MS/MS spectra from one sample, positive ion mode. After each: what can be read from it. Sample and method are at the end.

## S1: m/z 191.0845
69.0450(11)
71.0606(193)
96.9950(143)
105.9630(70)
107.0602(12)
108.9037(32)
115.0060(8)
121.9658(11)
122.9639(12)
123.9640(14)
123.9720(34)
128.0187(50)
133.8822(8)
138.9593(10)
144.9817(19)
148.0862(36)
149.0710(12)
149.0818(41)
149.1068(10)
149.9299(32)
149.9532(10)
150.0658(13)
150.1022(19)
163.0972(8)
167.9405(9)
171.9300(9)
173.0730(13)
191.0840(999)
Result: No confident match or formula. Eluted at 637 s.

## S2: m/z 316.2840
57.0703(57) [C4H9+]
70.0654(101) [C4H8N+]
71.0858(32)
81.0699(10)
85.1013(23)
87.0440(12)
88.0757(550) [C4H10NO+]
89.0789(12)
95.0854(15)
106.0862(999) [C4H12NO2+]
107.0896(17)
116.0705(138) [C5H10NO2+]
134.0811(23)
255.2315(173) [C16H31O2+ (loss of C2H7NO)]
256.2355(15)
298.2733(32)
298.3095(18)
316.2841(116) [C18H38NO3+ (precursor)]
Result: Likely formula C18H37NO3 ([M+H]+, ion C18H38NO3+). Likely class: Fatty Acyls. Confidence 0.99. Eluted at 637 s.
Ranked candidates for C18H37NO3 [M+H]+: N,N-bis(2-hydroxyethyl)tetradecanamide, CCCCCCCCCCCCCC(=O)N(CCO)CCO 0.30; something else 0.70

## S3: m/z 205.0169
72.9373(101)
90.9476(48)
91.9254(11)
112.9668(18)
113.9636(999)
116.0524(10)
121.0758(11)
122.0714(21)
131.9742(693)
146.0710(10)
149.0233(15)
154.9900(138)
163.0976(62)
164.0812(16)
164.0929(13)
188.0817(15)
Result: Reads as inorganic or metal-containing ion. Confidence 0.80. Eluted at 639 s.

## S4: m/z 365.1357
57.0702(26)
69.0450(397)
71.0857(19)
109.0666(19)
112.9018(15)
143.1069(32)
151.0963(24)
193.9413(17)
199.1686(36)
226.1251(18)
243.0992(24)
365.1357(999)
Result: Best ion formula, uncertain: C20H22NaO5+. Another ion of the same compound would help confirm this. Eluted at 640 s.

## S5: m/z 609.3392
87.0440(9) [C4H7O2+]
89.0596(28)
133.0857(15)
227.2005(125) [C14H27O2+]
609.3395(999) [C34H50NaO8+ (precursor)]
Result: [M+Na]+ of C34H50O8, probably Cc1cc(CCC(=O)OCCOCCOCCOC(=O)CCc2cc(C)c(O)c(C(C)(C)C)c2)cc(C(C)(C)C)c1O. Likely class: Benzene and substituted derivatives. Another ion of the same compound would help confirm this. Confidence 0.79. Eluted at 640 s.

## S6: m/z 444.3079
55.0547(119) [C4H7+]
57.0703(420) [C4H9+]
58.9765(16)
59.0495(27)
83.0857(186) [C6H11+]
87.0439(22)
89.0599(169) [C4H9O2+]
98.9842(85) [H4O4P+]
101.0961(363) [C6H13O+]
116.8923(21)
117.8440(20)
117.8844(16)
124.9997(27)
133.0856(39)
143.0101(135) [C2H8O5P+]
153.1058(16)
187.9696(20)
199.0728(999) [C6H16O5P+]
200.0773(24)
295.7086(21)
299.1606(674) [C12H28O6P+ (loss of C8H19NO)]
299.2162(19)
300.1635(22)
352.7207(21)
399.2507(393) [C18H40O7P+ (loss of C2H7N)]
400.2545(34)
Result: Likely formula C20H43O7P ([M+NH4]+, ion C20H47NO7P+). Likely class: Organic phosphoric acids and derivatives. Confidence 0.88. Eluted at 641 s.

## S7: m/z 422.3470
57.0704(78) [C4H9+]
59.0398(16)
59.9879(15)
71.0858(21)
87.0441(23)
89.0596(160)
95.1287(17)
103.0115(18)
133.0858(106)
154.1170(19)
171.1371(21)
177.1136(26)
227.1785(37)
227.2006(999) [C14H27O2+ (loss of C8H21NO4)]
228.2043(147)
255.2313(318)
256.2363(22)
343.3934(21)
347.2539(19)
377.2878(23)
381.2547(19)
Result: Best ion formula, uncertain: C22H48NO6+. Confidence 0.64. Eluted at 642 s.
Ranked candidates for C22H44O6 [M+NH4]+: 2-[2-[2-(2-hydroxyethoxy)ethoxy]ethoxy]ethyl tetradecanoate, CCCCCCCCCCCCCC(=O)OCCOCCOCCOCCO 0.24; CCOCCOCCOCCOCCCC(=O)OCCCCCCCC(C)C 0.04; decyl 4-[2-[2-(2-ethoxyethoxy)ethoxy]ethoxy]butanoate, CCCCCCCCCCOC(=O)CCCOCCOCCOCCOCC 0.04; 2-[2-[2-(2-ethoxyethoxy)ethoxy]ethoxy]ethyl dodecanoate, CCCCCCCCCCCC(=O)OCCOCCOCCOCCOCC 0.04; something else 0.64

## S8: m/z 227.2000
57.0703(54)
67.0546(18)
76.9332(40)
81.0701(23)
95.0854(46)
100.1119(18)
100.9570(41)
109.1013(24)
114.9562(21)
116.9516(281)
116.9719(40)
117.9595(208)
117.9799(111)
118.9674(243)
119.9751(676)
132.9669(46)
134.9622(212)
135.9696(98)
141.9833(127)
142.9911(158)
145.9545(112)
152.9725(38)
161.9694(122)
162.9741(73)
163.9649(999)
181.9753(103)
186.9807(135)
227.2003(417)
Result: Best ion formula, uncertain: C14H27O2+. This spectrum alone may not be enough to confirm it. Some main peaks are unassigned, so the spectrum may be mixed. Eluted at 642 s.

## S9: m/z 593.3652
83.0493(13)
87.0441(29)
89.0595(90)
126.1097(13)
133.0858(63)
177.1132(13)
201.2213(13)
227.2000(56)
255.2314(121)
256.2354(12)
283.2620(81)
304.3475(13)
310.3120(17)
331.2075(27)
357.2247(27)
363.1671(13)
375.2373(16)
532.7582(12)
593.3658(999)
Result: Not annotated. Eluted at 643 s.

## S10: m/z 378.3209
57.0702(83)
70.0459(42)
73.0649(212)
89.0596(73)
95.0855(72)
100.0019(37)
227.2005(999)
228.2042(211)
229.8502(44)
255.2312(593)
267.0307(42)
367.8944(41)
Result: Likely formula C20H40O5 ([M+NH4]+, ion C20H44NO5+). Some main peaks are unassigned, so the spectrum may be mixed. Eluted at 643 s.

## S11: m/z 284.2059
54.0294(19)
57.0705(44) [C4H9+]
63.9155(22)
71.0861(27)
73.0286(234) [C3H5O2+]
89.0596(999) [C4H9O2+ (loss of C8H21NO4)]
95.0854(55) [C7H11+ (loss of C5H19NO6)]
116.9717(129)
133.0859(579) [C6H13O3+ (loss of C6H17NO3)]
151.0967(44) [C6H15O4+ (loss of C6H15NO2)]
177.1117(67)
228.8949(46)
233.9003(181)
238.8787(45)
239.1483(544) [C10H23O6+ (loss of C2H7N)]
246.9713(29)
248.9218(28)
251.9102(35)
260.8934(27)
261.8033(29)
261.8945(227)
Result: Likely formula C12H26O6 ([M+NH4]+, ion C12H30NO6+). Likely class: Organooxygen compounds. Confidence 0.88. Eluted at 646 s.
Ranked candidates for C12H26O6 [M+NH4]+: 3,6,9,12,15-Pentaoxaheptadecan-1-ol, CCOCCOCCOCCOCCOCCO 0.32; something else 0.68

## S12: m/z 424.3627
54.9563(20)
57.0704(241) [C4H9+]
58.9244(19)
71.0857(285) [C5H11+]
73.0649(29)
85.1013(187) [C6H13+]
89.0596(999)
91.9275(25)
95.0853(28)
97.1012(25)
102.1000(21)
107.0700(25)
133.0858(563)
134.0894(26)
149.0231(34)
151.0965(35)
177.1122(135)
195.1239(24)
239.1483(252) [C10H23O6+ (loss of C12H27N)]
255.2313(324)
256.2350(566)
257.2377(155)
306.0903(24)
386.3223(24)
407.3398(190)
408.3373(28)
Result: Tentatively Laureth-5, CCCCCCCCCCCCOCCOCCOCCOCCOCCO or a related isomer (C22H46O6, [M+NH4]+). Likely class: Organooxygen compounds. Confidence 0.68. Eluted at 647 s.
Ranked candidates for C22H46O6 [M+NH4]+: Laureth-5, CCCCCCCCCCCCOCCOCCOCCOCCOCCO 0.68; something else 0.32

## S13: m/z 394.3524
57.0100(15)
57.0703(218) [C4H9+]
71.0858(218) [C5H11+]
80.9604(14)
85.1013(141) [C6H13+]
87.0437(16)
89.0597(999)
90.0630(20)
91.9281(27)
107.0704(89) [C4H11O3+]
133.0858(502)
134.0890(17)
140.9010(17)
151.0961(61) [C6H15O4+]
177.1124(82)
189.2308(15)
195.1225(696) [C8H19O5+ (loss of C13H29N)]
196.1260(32)
210.9421(17)
227.2006(833)
228.2043(78)
377.3252(118) [C21H45O5+ (loss of NH3)]
Result: Tentatively 2-[2-[2-(2-tridecoxyethoxy)ethoxy]ethoxy]ethanol, CCCCCCCCCCCCCOCCOCCOCCOCCO or a related isomer (C21H44O5, [M+NH4]+). Likely class: Organooxygen compounds. Confidence 0.52. Eluted at 649 s.
Ranked candidates for C21H44O5 [M+NH4]+: 2-[2-[2-(2-tridecoxyethoxy)ethoxy]ethoxy]ethanol, CCCCCCCCCCCCCOCCOCCOCCOCCO 0.33; something else 0.67

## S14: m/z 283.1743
55.0548(39)
57.0704(100) [C4H9+]
69.0702(122) [C5H9+]
71.0857(57) [C5H11+]
72.0445(54)
73.0287(116) [C3H5O2+]
81.0699(55) [C6H9+]
83.0856(146) [C6H11+]
87.0442(39)
89.0597(999) [C4H9O2+ (piece *CCOCCO)]
93.0698(32)
95.0854(101) [C7H11+ (loss of C5H16O7)]
97.1011(124) [C7H13+ (loss of C5H14O7)]
100.0754(38)
109.1013(99) [C8H13+ (loss of C4H14O7)]
111.0803(37)
111.1168(53) [C8H15+ (loss of C4H12O7)]
121.1010(33)
133.0857(563) [C6H13O3+ (piece *CCOCCOCCO)]
149.1323(54) [C11H17+ (loss of CH10O7)]
177.1120(57) [C8H17O4+ (piece *CCOCCOCCOCCO)]
231.8995(127)
236.8775(35)
239.1480(237) [C10H23O6+ (loss of C2H4O)]
247.2405(53)
259.8944(47)
266.1038(102)
283.1742(45) [C12H27O7+ (precursor)]
Result: [M+H]+ of C12H26O7, probably Hexaethylene glycol, OCCOCCOCCOCCOCCOCCO. Confidence 0.77. Eluted at 650 s.
Ranked candidates for C12H26O7 [M+H]+: Hexaethylene glycol, OCCOCCOCCOCCOCCOCCO 0.77; something else 0.23

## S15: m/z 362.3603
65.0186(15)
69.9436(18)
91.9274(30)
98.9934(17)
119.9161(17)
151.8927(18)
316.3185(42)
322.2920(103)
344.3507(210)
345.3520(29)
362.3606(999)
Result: Mass differences fit H2O to 344.3507, C2H6O to 316.3185. Eluted at 651 s.

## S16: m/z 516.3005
54.9484(45)
62.9017(47)
69.0339(115) [C4H5O+]
83.0492(107) [C5H7O+]
83.0611(53)
87.0440(417) [C4H7O2+]
89.0597(999) [C4H9O2+]
99.0442(286) [C5H7O2+]
111.0439(119) [C6H7O2+]
129.0551(71) [C6H9O3+]
131.0709(60) [C6H11O3+]
133.0861(372) [C6H13O3+]
155.0706(193) [C8H11O3+]
261.1328(74) [C12H21O6+]
425.0308(64)
499.2743(212) [C22H43O12+ (loss of NH3)]
Result: Best ion formula, uncertain: C22H46NO12+. Confidence 0.69. Eluted at 652 s.
Ranked candidates for C22H42O12 [M+NH4]+: OCCOCCOCCOCCOC1COC2C(OCCOCCOCCOCCO)COC12 0.14; O=C(CCCCC(=O)OCCOCCOCCOCCO)OCCOCCOCCOCCO 0.06; OCCOCCOCCOCCOCCOC1COC2C(OCCOCCOCCO)COC12 (in silico) 0.03; something else 0.77

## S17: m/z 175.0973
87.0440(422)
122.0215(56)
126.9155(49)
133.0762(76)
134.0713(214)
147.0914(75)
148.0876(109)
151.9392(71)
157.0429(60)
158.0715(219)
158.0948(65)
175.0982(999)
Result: Best ion formula, uncertain: C9H11N4+. Eluted at 661 s.

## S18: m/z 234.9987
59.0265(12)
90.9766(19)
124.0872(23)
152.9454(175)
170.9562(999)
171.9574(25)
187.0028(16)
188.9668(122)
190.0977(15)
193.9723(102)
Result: Reads as inorganic or metal-containing ion. Confidence 0.80. Eluted at 666 s.

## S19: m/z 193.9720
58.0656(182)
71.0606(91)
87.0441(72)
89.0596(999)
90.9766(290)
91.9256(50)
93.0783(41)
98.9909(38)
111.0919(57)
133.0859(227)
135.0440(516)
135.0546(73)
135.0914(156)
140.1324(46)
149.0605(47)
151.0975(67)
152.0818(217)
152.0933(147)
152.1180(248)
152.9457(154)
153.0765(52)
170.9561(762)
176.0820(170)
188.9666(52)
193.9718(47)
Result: No annotation. Eluted at 670 s.

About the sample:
Mass spectrometer: Q Exactive
This injection: run type: blank; method: Luna 1.6 um C18 PS
Study: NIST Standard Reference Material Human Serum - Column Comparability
